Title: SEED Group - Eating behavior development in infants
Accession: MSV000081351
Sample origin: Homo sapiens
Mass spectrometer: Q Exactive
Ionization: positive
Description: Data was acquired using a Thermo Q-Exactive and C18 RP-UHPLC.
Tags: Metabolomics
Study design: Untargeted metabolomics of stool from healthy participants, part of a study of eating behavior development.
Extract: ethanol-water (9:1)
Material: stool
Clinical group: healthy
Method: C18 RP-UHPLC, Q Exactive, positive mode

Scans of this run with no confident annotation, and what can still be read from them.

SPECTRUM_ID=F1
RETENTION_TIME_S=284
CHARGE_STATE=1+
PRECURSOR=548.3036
	81.0700,34% "C6H9+"
	85.0285,93% "C4H5O2+"
	89.0597,60%
	93.0699,35% "C7H9+"
	95.0855,55% "C7H11+"
	105.0699,26% "C8H9+"
	107.0855,29% "C8H11+"
	121.1012,29% "C9H13+"
	131.0854,29% "C10H11+"
	133.0859,26%
	133.1011,27%
	145.1011,41% "C11H13+"
	159.1168,53% "C12H15+"
	161.1325,29% "C12H17+"
	173.1328,31% "C13H17+"
	355.2638,100% "C24H35O2+"
	391.2632,32% "C27H35O2+"
	409.2739,51% "C27H37O3+"
	511.2838,44%
	512.2842,27% "C30H42NO4S+"
	530.2933,59% "C30H44NO5S+"
	548.3009,59% "C30H46NO6S+ precursor"
Tentative composition C30H46NO6S+.

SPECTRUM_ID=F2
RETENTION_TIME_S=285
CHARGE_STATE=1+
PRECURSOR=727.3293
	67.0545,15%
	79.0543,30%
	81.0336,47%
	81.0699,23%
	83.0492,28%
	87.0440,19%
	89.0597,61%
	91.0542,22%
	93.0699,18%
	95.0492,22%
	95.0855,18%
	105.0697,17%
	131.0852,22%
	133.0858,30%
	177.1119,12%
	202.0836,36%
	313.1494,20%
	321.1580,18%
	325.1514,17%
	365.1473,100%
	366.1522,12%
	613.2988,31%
Fragments with one fitting formula: 131.0852 C10H11+, 105.0697 C8H9+, 95.0855 C7H11+, 95.0492 C6H7O+, 93.0699 C7H9+, 91.0542 C7H7+, 89.0597 C4H9O2+, 87.0440 C4H7O2+, 83.0492 C5H7O+, 81.0699 C6H9+, 81.0336 C5H5O+, 79.0543 C6H7+, 67.0545 C5H7+.

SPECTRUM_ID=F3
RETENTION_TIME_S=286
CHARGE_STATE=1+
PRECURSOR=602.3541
	73.0286,23% "C3H5O2+"
	81.0700,13% "C6H9+"
	87.0441,28% "C4H7O2+"
	89.0597,100% "C4H9O2+"
	93.0701,11% "C7H9+"
	95.0854,12% "C7H11+"
	102.0676,12%
	105.0695,10% "C8H9+"
	109.1012,11% "C8H13+"
	119.0853,9% "C9H11+"
	133.0859,48%
	141.0182,16% "C6H5O4+"
	142.9385,22%
	165.0911,14% "C10H13O2+"
	166.0870,10% "C9H12NO2+"
	177.1136,13%
	253.1333,31%
	254.1372,12%
	255.1493,13%
	299.1386,17%
	355.2631,50%
	373.2746,16% "C24H37O3+"
Tentatively CC(CCC(=O)O)C1CCC2C3C(OC4OC(C(=O)O)C(O)C(O)C4O)C(O)C4CC(O)CCC4(C)C3CCC12C or a related isomer (C30H48O11, [M+NH4]+).
Ranked candidates for C30H48O11 [M+NH4]+: CC(CCC(=O)O)C1CCC2C3C(OC4OC(C(=O)O)C(O)C(O)C4O)C(O)C4CC(O)CCC4(C)C3CCC12C 11% | hyocholate 6-O-(beta-glucuronate), CC(CCC(=O)O)C1CCC2C3C(O)C(OC4OC(C(=O)O)C(O)C(O)C4O)C4CC(O)CCC4(C)C3CCC12C 4% | none of these 85%

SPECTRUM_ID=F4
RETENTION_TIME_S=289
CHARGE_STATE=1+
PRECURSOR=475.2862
	75.0443,13% "C3H7O2+"
	81.0700,7% "C6H9+"
	85.0285,5% "C4H5O2+"
	89.0598,10%
	93.0698,6% "C7H9+"
	95.0855,7% "C7H11+"
	105.0701,5% "C8H9+"
	107.0855,5% "C8H11+"
	109.1011,5% "C8H13+"
	121.1009,7% "C9H13+"
	151.0754,8% "C9H11O2+"
	159.1169,8% "C12H15+"
	161.1324,5% "C12H17+"
	163.0751,5% "C10H11O2+"
	165.0910,85% "C10H13O2+"
	205.1223,7% "C13H17O2+"
	219.1383,11% "C14H19O2+"
	371.2404,7% "C24H35OS+"
	411.1526,5%
	429.1605,9%
	429.2832,11% "C27H41O2S+"
	475.2854,100% "C28H43O4S+ precursor"
Tentative composition C28H43O4S+. This scan alone may not settle the call.

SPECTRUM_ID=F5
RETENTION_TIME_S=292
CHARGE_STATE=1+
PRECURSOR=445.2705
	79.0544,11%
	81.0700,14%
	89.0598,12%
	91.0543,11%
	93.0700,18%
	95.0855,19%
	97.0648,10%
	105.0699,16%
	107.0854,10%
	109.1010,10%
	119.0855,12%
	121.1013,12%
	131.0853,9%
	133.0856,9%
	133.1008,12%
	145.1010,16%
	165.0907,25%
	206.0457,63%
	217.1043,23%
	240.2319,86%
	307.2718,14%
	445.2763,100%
Fragments with one fitting formula: 145.1010 C11H13+, 131.0853 C10H11+, 121.1013 C9H13+, 119.0855 C9H11+, 109.1010 C8H13+, 107.0854 C8H11+, 105.0699 C8H9+, 97.0648 C6H9O+, 95.0855 C7H11+, 93.0700 C7H9+, 91.0543 C7H7+, 89.0598 C4H9O2+, 81.0700 C6H9+, 79.0544 C6H7+.

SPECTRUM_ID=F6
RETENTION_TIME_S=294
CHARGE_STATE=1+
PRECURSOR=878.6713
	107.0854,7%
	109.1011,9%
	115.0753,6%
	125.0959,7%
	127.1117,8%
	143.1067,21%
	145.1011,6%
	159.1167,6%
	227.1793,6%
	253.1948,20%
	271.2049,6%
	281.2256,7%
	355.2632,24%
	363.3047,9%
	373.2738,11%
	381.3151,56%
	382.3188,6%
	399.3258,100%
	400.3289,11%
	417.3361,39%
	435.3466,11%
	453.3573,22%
Fragments with one fitting formula: 159.1167 C12H15+, 145.1011 C11H13+, 143.1067 C8H15O2+, 127.1117 C8H15O+, 125.0959 C8H13O+, 115.0753 C6H11O2+, 109.1011 C8H13+, 107.0854 C8H11+.

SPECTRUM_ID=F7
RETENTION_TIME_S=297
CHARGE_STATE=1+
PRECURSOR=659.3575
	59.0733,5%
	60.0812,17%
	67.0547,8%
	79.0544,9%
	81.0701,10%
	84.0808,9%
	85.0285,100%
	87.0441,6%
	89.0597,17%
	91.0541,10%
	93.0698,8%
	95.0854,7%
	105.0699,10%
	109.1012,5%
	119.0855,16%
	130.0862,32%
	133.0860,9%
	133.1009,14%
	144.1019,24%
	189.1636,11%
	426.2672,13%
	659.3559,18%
Fragments with one fitting formula: 144.1019 C7H14NO2+, 130.0862 C6H12NO2+, 119.0855 C9H11+, 109.1012 C8H13+, 105.0699 C8H9+, 95.0854 C7H11+, 93.0698 C7H9+, 91.0541 C7H7+, 89.0597 C4H9O2+, 87.0441 C4H7O2+, 85.0285 C4H5O2+, 84.0808 C5H10N+, 81.0701 C6H9+, 79.0544 C6H7+, 67.0547 C5H7+, 60.0812 C3H10N+.

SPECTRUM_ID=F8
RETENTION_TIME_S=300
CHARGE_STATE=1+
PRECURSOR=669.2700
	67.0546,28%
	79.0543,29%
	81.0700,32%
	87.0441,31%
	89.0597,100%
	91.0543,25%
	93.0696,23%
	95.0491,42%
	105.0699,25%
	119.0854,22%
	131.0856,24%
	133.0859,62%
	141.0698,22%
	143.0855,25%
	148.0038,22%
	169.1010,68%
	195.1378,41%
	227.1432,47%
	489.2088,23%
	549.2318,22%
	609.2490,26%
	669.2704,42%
Formula candidates: C27H45N2O17+, score 0.62; C39H41O10+, score 0.30. Assuming C27H45N2O17+: fragment formulas: 609.2490 C25H41N2O15+, 489.2088 C21H33N2O11+, 227.1432 C16H19O+, 195.1378 C12H19O2+, 169.1010 C13H13+, 143.0855 C11H11+, 141.0698 C11H9+, 131.0856 C10H11+, 119.0854 C9H11+, 105.0699 C8H9+, 95.0491 C6H7O+, 93.0696 C7H9+, 91.0543 C7H7+, 89.0597 C4H9O2+, 87.0441 C4H7O2+, 81.0700 C6H9+, 79.0543 C6H7+, 67.0546 C5H7+. Losses from the precursor: C2H4O2 to 609.2490, C6H12O6 to 489.2088.

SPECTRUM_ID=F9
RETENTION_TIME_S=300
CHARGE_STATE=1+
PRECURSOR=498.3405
	67.0545,19% "C5H7+"
	81.0701,41% "C6H9+"
	85.0284,18% "C4H5O2+"
	89.0596,52%
	91.0542,21% "C7H7+"
	93.0698,23% "C7H9+"
	95.0491,17% "C6H7O+"
	95.0855,34% "C7H11+"
	105.0697,26% "C8H9+"
	109.1011,28% "C8H13+"
	119.0858,28% "C9H11+"
	121.1010,20% "C9H13+"
	131.0855,16% "C10H11+"
	133.0860,28%
	133.1012,20%
	142.9386,100%
	145.1012,39% "C11H13+"
	147.1170,19% "C11H15+"
	159.1167,19% "C12H15+"
	161.1322,21% "C12H17+"
	427.2832,46% "C27H39O4+"
	453.2618,25%
Ion C27H48NO7+, likely [M+NH4]+ of C27H44O7; structure open. This scan alone may not settle the call.
Ranked candidates for C27H44O7 [M+NH4]+: CCOC(=O)OC1CCC2(C)C(C1)CC(O)C1C2CC(O)C2(C)C(C(C)CCC(=O)O)CCC12 26% | CCOC(=O)OC(=O)CCC(C)C1CCC2C3C(O)CC4CC(O)CCC4(C)C3CC(O)C12C 7% | CC(O)C(=O)OC1CCC2(C)C(C1)CC(O)C1C2CC(O)C2(C)C(C(C)CCC(=O)O)CCC12 (in silico) 4% | COC(=O)COC(=O)CCC(C)C1CCC2C3C(O)CC4CC(O)CCC4(C)C3CC(O)C12C 3% | none of these 60%

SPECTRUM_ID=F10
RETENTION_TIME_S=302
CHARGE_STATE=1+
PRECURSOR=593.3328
	124.0756,11% "C7H10NO+"
	180.1018,100% "C10H14NO2+"
	181.1051,5%
	303.1695,46% "C17H23N2O3+"
	304.1727,4%
	343.1651,3%
	344.1723,3%
	468.2490,3%
Likely Urobilinogen, CCC1=C(C)C(Cc2[nH]c(Cc3[nH]c(CC4NC(=O)C(C)=C4CC)c(C)c3CCC(=O)O)c(CCC(=O)O)c2C)NC1=O (C33H44N4O6, [M+H]+).
Ranked candidates for C33H44N4O6 [M+H]+: Urobilinogen, CCC1=C(C)C(Cc2[nH]c(Cc3[nH]c(CC4NC(=O)C(C)=C4CC)c(C)c3CCC(=O)O)c(CCC(=O)O)c2C)NC1=O 70% | CCC1=C(C)C(Cc2[nH]c(Cc3[nH]c(CC4NC(=O)C(CC)=C4C)c(C)c3CCC(=O)O)c(CCC(=O)O)c2C)NC1=O 6% | none of these 24%

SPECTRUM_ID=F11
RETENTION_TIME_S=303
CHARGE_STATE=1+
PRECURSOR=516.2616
	60.0812,20% "C3H10N+"
	67.0546,14% "C5H7+"
	79.0544,11% "C6H7+"
	81.0700,16% "C6H9+"
	84.0810,11% "C5H10N+"
	85.0285,100% "C4H5O2+"
	86.0319,16%
	91.0542,16% "C7H7+"
	93.0699,11% "C7H9+"
	95.0855,11% "C7H11+"
	105.0699,20% "C8H9+"
	119.0855,27% "C9H11+"
	130.0863,28% "C6H12NO2+"
	133.1012,19%
	144.1019,24% "C7H14NO2+"
	146.0271,21% "C5H8NO2S+"
	147.1169,10% "C11H15+"
	188.0377,21% "C7H10NO3S+"
	189.1638,27% "C14H21+"
	214.0534,11% "C9H12NO3S+"
	250.0742,14% "C9H16NO5S+"
	429.1623,9%
Tentative composition C25H42NO8S+.

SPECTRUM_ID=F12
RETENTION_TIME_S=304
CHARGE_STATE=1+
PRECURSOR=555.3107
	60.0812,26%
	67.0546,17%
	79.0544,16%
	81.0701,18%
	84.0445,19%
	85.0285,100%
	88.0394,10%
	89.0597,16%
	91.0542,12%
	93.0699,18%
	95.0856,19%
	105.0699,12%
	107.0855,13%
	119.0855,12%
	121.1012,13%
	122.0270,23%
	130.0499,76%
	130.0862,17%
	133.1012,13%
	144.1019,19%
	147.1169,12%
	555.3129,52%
Formula candidates: C28H47N2O7S+, score 0.13. Fragments with one fitting formula: 147.1169 C11H15+, 144.1019 C7H14NO2+, 130.0862 C6H12NO2+, 130.0499 C5H8NO3+, 121.1012 C9H13+, 119.0855 C9H11+, 107.0855 C8H11+, 105.0699 C8H9+, 95.0856 C7H11+, 93.0699 C7H9+, 91.0542 C7H7+, 89.0597 C4H9O2+, 88.0394 C3H6NO2+, 85.0285 C4H5O2+, 84.0445 C4H6NO+, 81.0701 C6H9+, 79.0544 C6H7+, 67.0546 C5H7+, 60.0812 C3H10N+.

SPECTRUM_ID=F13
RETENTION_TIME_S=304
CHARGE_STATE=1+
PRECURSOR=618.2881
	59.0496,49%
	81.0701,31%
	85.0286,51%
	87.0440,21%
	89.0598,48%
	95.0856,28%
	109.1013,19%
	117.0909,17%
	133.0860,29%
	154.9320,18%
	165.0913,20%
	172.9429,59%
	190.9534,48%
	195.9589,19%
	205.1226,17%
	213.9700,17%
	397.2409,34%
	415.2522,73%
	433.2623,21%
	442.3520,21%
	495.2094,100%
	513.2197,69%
Fragments with one fitting formula: 165.0913 C10H13O2+, 117.0909 C6H13O2+, 109.1013 C8H13+, 95.0856 C7H11+, 89.0598 C4H9O2+, 87.0440 C4H7O2+, 85.0286 C4H5O2+, 81.0701 C6H9+, 59.0496 C3H7O+.

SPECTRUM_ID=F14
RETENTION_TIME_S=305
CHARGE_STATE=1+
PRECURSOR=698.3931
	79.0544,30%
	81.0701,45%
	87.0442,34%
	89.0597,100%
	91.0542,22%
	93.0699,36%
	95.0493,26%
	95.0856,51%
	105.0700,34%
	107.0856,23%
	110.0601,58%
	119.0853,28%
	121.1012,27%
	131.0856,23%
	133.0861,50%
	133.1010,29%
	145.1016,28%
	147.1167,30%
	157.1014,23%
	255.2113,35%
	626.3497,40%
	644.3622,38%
Formula candidates: C32H60NO15+, score 0.29. Losses from the precursor: 3 H2O to 644.3622. Fragments with one fitting formula: 157.1014 C12H13+, 147.1167 C11H15+, 145.1016 C11H13+, 131.0856 C10H11+, 121.1012 C9H13+, 119.0853 C9H11+, 110.0601 C6H8NO+, 107.0856 C8H11+, 105.0700 C8H9+, 95.0856 C7H11+, 95.0493 C6H7O+, 93.0699 C7H9+, 91.0542 C7H7+, 89.0597 C4H9O2+, 87.0442 C4H7O2+, 81.0701 C6H9+, 79.0544 C6H7+.

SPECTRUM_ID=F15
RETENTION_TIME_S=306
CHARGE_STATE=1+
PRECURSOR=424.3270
	57.0340,100% "C3H5O+"
	59.0496,30% "C3H7O+"
	81.0701,9% "C6H9+"
	97.0649,4%
	99.0805,22% "C6H11O+"
	101.0960,6% "C6H13O+"
	115.0755,16% "C6H11O2+"
	117.0911,9% "C6H13O2+"
	142.9386,5%
	157.1225,48% "C9H17O2+"
	175.1330,4% "C9H19O3+"
	355.2007,5%
	364.1826,4%
	365.1939,4%
	379.1364,6%
	391.1448,3%
	402.1703,3%
	407.3006,4% "C21H43O7+"
[M+NH4]+ of C21H42O7; best candidate, uncertain: C=CCOCC(C)OCC(C)OCC(C)OCC(C)OCC(C)OCC(C)O.
Ranked candidates for C21H42O7 [M+NH4]+: C=CCOCC(C)OCC(C)OCC(C)OCC(C)OCC(C)OCC(C)O 59% | C=CCOC(C)COC(C)COC(C)COC(C)COC(C)COC(C)CO (in silico) 3% | none of these 38%

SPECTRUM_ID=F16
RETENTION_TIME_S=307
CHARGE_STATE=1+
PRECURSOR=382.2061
	67.0546,18% "C5H7+"
	79.0544,34% "C6H7+"
	81.0700,23% "C6H9+"
	90.0372,82% "C3H8NS+"
	91.0542,42% "C7H7+"
	93.0699,32% "C7H9+"
	95.0855,22% "C7H11+"
	105.0699,30% "C8H9+"
	107.0856,19% "C8H11+"
	117.0699,41% "C9H9+"
	118.0321,32% "C4H8NOS+"
	119.0855,24% "C9H11+"
	121.1012,20% "C9H13+"
	129.0699,16% "C10H9+"
	131.0856,42% "C10H11+"
	133.1012,16%
	136.0427,100% "C4H10NO2S+"
	145.1012,33% "C11H13+"
	159.1168,15% "C12H15+"
	171.1380,20% "C10H19O2+"
	187.1481,38% "C14H19+"
	321.1671,16%
Ion C20H32NO4S+, likely [M+H]+ of C20H31NO4S; structure open.

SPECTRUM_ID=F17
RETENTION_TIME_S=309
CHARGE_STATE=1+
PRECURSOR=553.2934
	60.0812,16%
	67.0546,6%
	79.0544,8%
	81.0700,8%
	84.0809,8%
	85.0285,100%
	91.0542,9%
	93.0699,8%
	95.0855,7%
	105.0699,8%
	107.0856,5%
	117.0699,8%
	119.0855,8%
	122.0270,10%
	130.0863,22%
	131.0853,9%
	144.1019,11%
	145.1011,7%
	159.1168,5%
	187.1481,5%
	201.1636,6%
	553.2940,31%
Formula candidates: C28H45N2O7S+, score 0.51. Assuming C28H45N2O7S+: fragments: 201.1636 C15H21+, 187.1481 C14H19+, 159.1168 C12H15+, 145.1011 C11H13+, 144.1019 C7H14NO2+, 131.0853 C10H11+, 130.0863 C6H12NO2+, 122.0270 C3H8NO2S+, 119.0855 C9H11+, 117.0699 C9H9+, 107.0856 C8H11+, 105.0699 C8H9+, 95.0855 C7H11+, 93.0699 C7H9+, 91.0542 C7H7+, 85.0285 C4H5O2+, 84.0809 C5H10N+, 81.0700 C6H9+, 79.0544 C6H7+, 67.0546 C5H7+, 60.0812 C3H10N+.

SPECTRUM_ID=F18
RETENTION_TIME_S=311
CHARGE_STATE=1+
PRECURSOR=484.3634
	81.0700,9% "C6H9+"
	85.0649,6% "C5H9O+"
	89.0597,7%
	95.0856,11% "C7H11+"
	107.0855,8% "C8H11+"
	109.1012,7% "C8H13+"
	113.0960,6% "C7H13O+"
	119.0856,6% "C9H11+"
	121.1011,7% "C9H13+"
	133.1012,6%
	145.1011,8% "C11H13+"
	147.1168,6% "C11H15+"
	159.1169,7% "C12H15+"
	161.1325,8% "C12H17+"
	171.1380,73% "C10H19O2+"
	213.1642,7% "C16H21+"
	367.2991,9% "C26H39O+"
	413.3050,100% "C27H41O3+"
	414.3086,12%
	423.2386,6%
	431.3156,36% "C27H43O4+"
	484.3637,7% "C27H50NO6+ precursor"
Ion C27H50NO6+, likely [M+NH4]+ of C27H46O6; structure open. Class: Steroids and steroid derivatives.
Ranked candidates for C27H46O6 [M+NH4]+: CC(CCC(O)C(C)C(=O)O)C1CCC2C3C(O)CC4CC(O)CCC4(C)C3CC(O)C12C 12% | CC(CCCC(C)(O)C(=O)O)C1CCC2C3C(O)CC4CC(O)CCC4(C)C3CC(O)C12C 6% | CC(CCC(O)C(C)C1C(O)CC2C3C(O)CC4CC(O)CCC4(C)C3CCC21C)C(=O)O 3% | none of these 79%

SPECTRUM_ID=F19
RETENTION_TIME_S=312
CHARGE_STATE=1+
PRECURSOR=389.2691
	81.0700,35% "C6H9+"
	89.0597,50%
	93.0699,33% "C7H9+"
	95.0856,38% "C7H11+"
	97.0648,45% "C6H9O+"
	105.0699,24% "C8H9+"
	107.0855,28% "C8H11+"
	109.1013,17% "C8H13+"
	119.0856,42% "C9H11+"
	121.1011,31% "C9H13+"
	133.0860,28%
	133.1011,36%
	135.1167,73% "C10H15+"
	147.1168,27% "C11H15+"
	175.1481,100% "C13H19+"
	177.1272,16% "C12H17O+"
	193.1586,31% "C13H21O+"
	253.1792,30% "C15H25O3+"
	335.2376,19% "C24H31O+"
	353.2476,32% "C24H33O2+"
	370.2831,21%
	389.2700,36% "C24H37O4+ precursor"
Tentatively 7alpha-hydroxy-3-oxochol-4-en-24-oate, CC(CCC(=O)O)C1CCC2C3C(O)CC4=CC(=O)CCC4(C)C3CCC12C or a related isomer (C24H36O4, [M+H]+).
Ranked candidates for C24H36O4 [M+H]+: 7alpha-hydroxy-3-oxochol-4-en-24-oate, CC(CCC(=O)O)C1CCC2C3C(O)CC4=CC(=O)CCC4(C)C3CCC12C 13% | none of these 87%

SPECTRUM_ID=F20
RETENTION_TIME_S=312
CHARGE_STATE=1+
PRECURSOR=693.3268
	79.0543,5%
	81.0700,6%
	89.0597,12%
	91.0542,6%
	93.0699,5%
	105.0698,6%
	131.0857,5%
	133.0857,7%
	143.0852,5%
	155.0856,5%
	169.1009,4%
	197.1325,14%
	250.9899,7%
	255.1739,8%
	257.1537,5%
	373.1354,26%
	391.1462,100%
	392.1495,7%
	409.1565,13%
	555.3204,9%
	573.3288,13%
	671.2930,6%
Fragments with one fitting formula: 155.0856 C12H11+, 131.0857 C10H11+, 105.0698 C8H9+, 91.0542 C7H7+, 89.0597 C4H9O2+, 81.0700 C6H9+.

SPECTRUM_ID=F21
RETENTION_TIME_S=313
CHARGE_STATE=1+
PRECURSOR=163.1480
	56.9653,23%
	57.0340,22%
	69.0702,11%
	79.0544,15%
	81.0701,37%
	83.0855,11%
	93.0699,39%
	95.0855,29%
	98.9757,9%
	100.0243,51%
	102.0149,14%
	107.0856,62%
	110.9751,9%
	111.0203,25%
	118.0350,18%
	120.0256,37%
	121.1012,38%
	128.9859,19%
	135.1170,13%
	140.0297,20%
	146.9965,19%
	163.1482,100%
Ion formula C12H19+; adduct and structure open.

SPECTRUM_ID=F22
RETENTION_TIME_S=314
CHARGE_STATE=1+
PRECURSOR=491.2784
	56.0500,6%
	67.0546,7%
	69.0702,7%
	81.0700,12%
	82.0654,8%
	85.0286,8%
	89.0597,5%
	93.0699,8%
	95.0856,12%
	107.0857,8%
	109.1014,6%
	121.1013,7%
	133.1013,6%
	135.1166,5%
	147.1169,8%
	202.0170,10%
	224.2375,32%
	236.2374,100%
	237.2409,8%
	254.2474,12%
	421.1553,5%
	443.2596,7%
Formula candidates: C23H43N2O7S+, score 0.14. Fragments with one fitting formula: 147.1169 C11H15+, 135.1166 C10H15+, 121.1013 C9H13+, 109.1014 C8H13+, 107.0857 C8H11+, 95.0856 C7H11+, 93.0699 C7H9+, 89.0597 C4H9O2+, 85.0286 C4H5O2+, 82.0654 C5H8N+, 81.0700 C6H9+, 69.0702 C5H9+, 67.0546 C5H7+, 56.0500 C3H6N+.
